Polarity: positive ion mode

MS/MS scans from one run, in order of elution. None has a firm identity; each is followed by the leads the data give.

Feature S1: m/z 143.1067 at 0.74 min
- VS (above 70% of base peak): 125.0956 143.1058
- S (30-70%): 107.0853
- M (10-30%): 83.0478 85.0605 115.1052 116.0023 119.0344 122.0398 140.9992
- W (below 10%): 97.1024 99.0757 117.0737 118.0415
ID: C8H15O2+; most likely C8H14O2 as [M+H]+. No structure assigned. Estimated probability 0.76.
Chance of each structure for C8H14O2 [M+H]+: gamma-Octanolactone, CCCCC1CCC(=O)O1 (13%) | 4-butyloxolan-2-one, CCCCC1COC(=O)C1 (7%) | 3,4-diethyloxolan-2-one, CCC1COC(=O)C1CC (6%) | none of these (74%)
Peaks: 143.1058: precursor | 125.0956: C8H13O+ | 107.0853: C8H11+

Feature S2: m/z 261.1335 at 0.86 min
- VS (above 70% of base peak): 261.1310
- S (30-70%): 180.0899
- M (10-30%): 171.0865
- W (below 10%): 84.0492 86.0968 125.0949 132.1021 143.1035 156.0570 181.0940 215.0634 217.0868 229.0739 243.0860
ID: Fragments with one fitting formula: 132.1021 C6H14NO2+, 86.0968 C5H12N+. No formula scored well. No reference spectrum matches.

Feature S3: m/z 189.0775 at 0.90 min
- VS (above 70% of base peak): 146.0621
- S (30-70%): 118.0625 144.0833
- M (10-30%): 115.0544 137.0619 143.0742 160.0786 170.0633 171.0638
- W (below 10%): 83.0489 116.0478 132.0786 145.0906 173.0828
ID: Fragments with one fitting formula: 115.0544 C9H7+, 83.0489 C5H7O+. No formula scored well. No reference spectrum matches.

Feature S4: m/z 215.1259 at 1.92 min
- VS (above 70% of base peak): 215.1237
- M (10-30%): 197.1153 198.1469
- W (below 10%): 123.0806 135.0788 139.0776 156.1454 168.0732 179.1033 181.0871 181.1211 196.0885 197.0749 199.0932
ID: Precursor loses H2O to 197.1153, 2 H2O to 179.1033. No formula scored well. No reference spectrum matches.

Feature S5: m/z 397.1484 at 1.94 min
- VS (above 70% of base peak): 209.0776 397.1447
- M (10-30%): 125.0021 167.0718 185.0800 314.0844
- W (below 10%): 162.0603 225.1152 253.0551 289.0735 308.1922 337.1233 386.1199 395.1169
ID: Best ion formula, uncertain: C17H26NaO9+. A better scan would help confirm this. Estimated probability 0.71.
Peaks: 397.1447: precursor | 253.0551: C8H13O9+ | 209.0776: C9H14NaO4+ | 185.0800: C9H13O4+

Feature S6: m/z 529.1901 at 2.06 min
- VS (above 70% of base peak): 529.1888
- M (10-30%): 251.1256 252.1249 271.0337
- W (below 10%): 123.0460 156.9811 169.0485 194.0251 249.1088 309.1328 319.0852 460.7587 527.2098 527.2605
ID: Formula candidates: C27H28F3N4O2S+, score 0.14. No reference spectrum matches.

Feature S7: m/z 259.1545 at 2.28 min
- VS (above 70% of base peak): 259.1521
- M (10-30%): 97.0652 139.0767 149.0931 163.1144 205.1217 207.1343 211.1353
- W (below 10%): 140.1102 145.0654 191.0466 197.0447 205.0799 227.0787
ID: Best ion formula, uncertain: C13H23O5+. A better scan would help confirm this.

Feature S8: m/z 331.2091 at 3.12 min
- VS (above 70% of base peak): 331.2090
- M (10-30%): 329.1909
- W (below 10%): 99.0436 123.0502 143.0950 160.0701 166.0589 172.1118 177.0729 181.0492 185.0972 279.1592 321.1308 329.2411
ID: No formula scored well. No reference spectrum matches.
